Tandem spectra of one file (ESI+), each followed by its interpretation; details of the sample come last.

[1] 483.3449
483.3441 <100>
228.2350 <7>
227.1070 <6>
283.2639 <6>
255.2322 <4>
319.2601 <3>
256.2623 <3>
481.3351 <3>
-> Ion formula probably C29H48NaO4+. Another ion of the same compound would help confirm this. (p = 0.72). Retention time: 8.4 min.
Fragment ions: m/z 483.3441 C29H48NaO4+ (precursor); m/z 319.2601 C19H36NaO2+; m/z 283.2639 C18H35O2+; m/z 255.2322 C16H31O2+; m/z 227.1070 C15H15O2+

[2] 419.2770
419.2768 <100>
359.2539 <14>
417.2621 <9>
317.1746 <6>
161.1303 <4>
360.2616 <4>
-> Ion formula C23H40NaO5+; adduct and structure open. Retention time: 6.5 min.

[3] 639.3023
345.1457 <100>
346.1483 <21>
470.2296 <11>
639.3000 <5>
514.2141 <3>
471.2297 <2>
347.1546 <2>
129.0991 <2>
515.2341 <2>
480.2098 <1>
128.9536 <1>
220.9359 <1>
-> Likely formula C33H42N4O9 ([M+H]+, ion C33H43N4O9+). (p = 0.77). Retention time: 4.0 min.
Fragment ions: m/z 639.3000 C33H43N4O9+ (precursor); m/z 345.1457 C21H19N3O2+•

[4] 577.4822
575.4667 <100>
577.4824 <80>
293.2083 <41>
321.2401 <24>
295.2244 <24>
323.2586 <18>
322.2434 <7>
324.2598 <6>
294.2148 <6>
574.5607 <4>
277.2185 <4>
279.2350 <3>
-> Ion formula probably C34H66NaO5+. (p = 0.73). Retention time: 9.8 min.
Fragment ions: m/z 577.4824 C34H66NaO5+ (precursor); m/z 323.2586 C20H35O3+; m/z 321.2401 C18H34NaO3+; m/z 295.2244 C16H32NaO3+; m/z 293.2083 C16H30NaO3+

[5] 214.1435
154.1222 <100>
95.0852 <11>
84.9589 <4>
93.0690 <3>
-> Likely formula C11H19NO3 ([M+H]+, ion C11H20NO3+). (p = 0.78). Retention time: 3.4 min.
Chance of each structure for C11H19NO3 [M+H]+: 44% 2-[1-(acetamidomethyl)cyclohexyl]acetic acid, CC(=O)NCC1(CC(=O)O)CCCCC1; 56% other
Fragment ions: m/z 154.1222 C9H16NO+ (C2H4O2 lost); m/z 95.0852 C7H11+

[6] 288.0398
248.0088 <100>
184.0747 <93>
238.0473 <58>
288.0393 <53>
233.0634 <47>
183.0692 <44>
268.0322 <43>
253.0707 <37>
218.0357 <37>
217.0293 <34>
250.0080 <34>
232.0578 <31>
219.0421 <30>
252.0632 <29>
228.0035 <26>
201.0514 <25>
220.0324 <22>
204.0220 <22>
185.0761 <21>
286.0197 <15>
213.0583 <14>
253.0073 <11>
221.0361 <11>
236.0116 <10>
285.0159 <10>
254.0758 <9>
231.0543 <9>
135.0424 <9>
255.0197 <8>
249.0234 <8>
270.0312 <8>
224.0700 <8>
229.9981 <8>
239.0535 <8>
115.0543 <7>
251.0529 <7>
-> Losses from the precursor: HF to 268.0322, HCl to 252.0632. Retention time: 5.6 min.

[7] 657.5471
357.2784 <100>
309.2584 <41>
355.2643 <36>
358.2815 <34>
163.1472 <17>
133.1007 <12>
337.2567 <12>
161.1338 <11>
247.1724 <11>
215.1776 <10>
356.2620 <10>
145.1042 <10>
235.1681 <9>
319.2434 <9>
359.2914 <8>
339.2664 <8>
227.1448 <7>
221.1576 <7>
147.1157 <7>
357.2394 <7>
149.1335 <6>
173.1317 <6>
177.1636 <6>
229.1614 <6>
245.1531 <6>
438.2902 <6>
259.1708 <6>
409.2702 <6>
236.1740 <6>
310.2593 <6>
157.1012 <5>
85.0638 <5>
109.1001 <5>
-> Likely formula C42H72O5 ([M+H]+, ion C42H73O5+). This scan alone may not settle the call. (p = 0.76). Retention time: 10.5 min.
Chance of each structure for C42H72O5 [M+H]+: 26% CCCCCCCCC=CCCCCCCCC(=O)OC1CCC2(C)C(CCC3C2CC(O)C2(C)C(C(C)CCC(=O)O)CCC32)C1; 6% CCCCCCCCC=CCCCCCCCC(=O)OC1CCC2(C)C(C1)CC(O)C1C2CCC2(C)C(C(C)CCC(=O)O)CCC12 (in silico); 68% other
Fragment ions: m/z 357.2784 C24H37O2+; m/z 355.2643 C24H35O2+; m/z 309.2584 C23H33+; m/z 245.1531 C16H21O2+; m/z 235.1681 C15H23O2+; m/z 177.1636 C13H21+; m/z 173.1317 C13H17+; m/z 163.1472 C12H19+; m/z 157.1012 C12H13+; m/z 133.1007 C10H13+; m/z 85.0638 C5H9O+

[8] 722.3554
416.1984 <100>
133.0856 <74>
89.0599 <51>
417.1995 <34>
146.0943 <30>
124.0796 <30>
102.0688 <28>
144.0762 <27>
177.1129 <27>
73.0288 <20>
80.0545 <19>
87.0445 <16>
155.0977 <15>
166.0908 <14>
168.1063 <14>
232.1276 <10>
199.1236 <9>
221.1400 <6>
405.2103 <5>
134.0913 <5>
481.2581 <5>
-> Fragments with one fitting formula: 144.0762 C5H10N3O2+, 133.0856 C6H13O3+, 89.0599 C4H9O2+, 87.0445 C4H7O2+, 73.0288 C3H5O2+. Often a marker: 133.0856 (polyethylene glycol unit), 89.0599 (polyethylene glycol unit); isomers are possible. Retention time: 5.4 min.

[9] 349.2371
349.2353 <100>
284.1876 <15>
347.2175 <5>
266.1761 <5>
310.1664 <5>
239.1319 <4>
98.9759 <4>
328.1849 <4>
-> Ion formula probably C21H33O4+. This scan alone may not settle the call. Retention time: 6.4 min.

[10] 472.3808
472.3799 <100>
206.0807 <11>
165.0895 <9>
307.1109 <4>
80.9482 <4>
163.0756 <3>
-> Ion formula probably C30H50NO3+. This scan alone may not settle the call. Retention time: 10.0 min.

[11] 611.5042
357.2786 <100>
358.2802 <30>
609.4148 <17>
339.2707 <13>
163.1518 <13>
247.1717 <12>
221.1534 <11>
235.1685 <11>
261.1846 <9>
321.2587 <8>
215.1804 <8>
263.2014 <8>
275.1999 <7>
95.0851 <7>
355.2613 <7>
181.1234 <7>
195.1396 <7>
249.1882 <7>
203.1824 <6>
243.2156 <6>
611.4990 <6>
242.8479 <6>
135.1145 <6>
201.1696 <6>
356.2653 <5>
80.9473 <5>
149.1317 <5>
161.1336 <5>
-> Ion formula probably C40H67O4+. (p = 0.86). Retention time: 10.0 min.
Fragment ions: m/z 611.4990 C40H67O4+ (precursor); m/z 357.2786 C24H37O2+; m/z 321.2587 C24H33+; m/z 275.1999 C18H27O2+; m/z 261.1846 C17H25O2+; m/z 235.1685 C15H23O2+; m/z 221.1534 C14H21O2+; m/z 149.1317 C11H17+; m/z 95.0851 C7H11+

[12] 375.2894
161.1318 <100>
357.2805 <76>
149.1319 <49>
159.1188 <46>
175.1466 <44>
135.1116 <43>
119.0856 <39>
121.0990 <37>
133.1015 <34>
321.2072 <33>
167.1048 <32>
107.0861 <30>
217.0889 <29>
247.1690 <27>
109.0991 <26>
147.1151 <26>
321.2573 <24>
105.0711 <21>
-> Ion formula C24H39O3+; adduct and structure open. Retention time: 7.0 min.

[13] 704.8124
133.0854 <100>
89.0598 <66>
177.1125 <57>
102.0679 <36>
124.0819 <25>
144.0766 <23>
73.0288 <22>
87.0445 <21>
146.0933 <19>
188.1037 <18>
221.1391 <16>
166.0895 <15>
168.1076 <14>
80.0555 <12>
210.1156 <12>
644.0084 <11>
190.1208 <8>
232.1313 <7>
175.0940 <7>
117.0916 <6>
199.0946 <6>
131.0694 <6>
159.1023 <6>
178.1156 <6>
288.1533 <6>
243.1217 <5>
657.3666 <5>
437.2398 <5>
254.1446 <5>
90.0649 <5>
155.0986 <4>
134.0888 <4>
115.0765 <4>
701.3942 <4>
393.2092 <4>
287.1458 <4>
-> Fragments with one fitting formula: 144.0766 C5H10N3O2+, 89.0598 C4H9O2+, 87.0445 C4H7O2+, 73.0288 C3H5O2+. Often a marker: 89.0598 (polyethylene glycol unit); isomers are possible. Retention time: 5.5 min.

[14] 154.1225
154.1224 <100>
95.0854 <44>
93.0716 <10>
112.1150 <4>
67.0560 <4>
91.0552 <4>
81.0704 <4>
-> Ion formula probably C9H16NO+. This scan alone may not settle the call. (p = 0.90). Retention time: 3.6 min.
Fragment ions: m/z 154.1224 C9H16NO+ (precursor); m/z 95.0854 C7H11+ (C2H5NO lost); m/z 81.0704 C6H9+ (C3H7NO lost)

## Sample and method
Sample origin: Homo sapiens
Acquired on: maXis
Preparation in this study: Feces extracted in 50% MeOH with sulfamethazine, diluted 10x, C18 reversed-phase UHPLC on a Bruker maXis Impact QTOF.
Material: feces
Method: C18 RP-UHPLC, Bruker maXis Impact
Extract: 50% methanol
Clinical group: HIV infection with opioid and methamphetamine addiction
Treatment: with buffer
Dataset: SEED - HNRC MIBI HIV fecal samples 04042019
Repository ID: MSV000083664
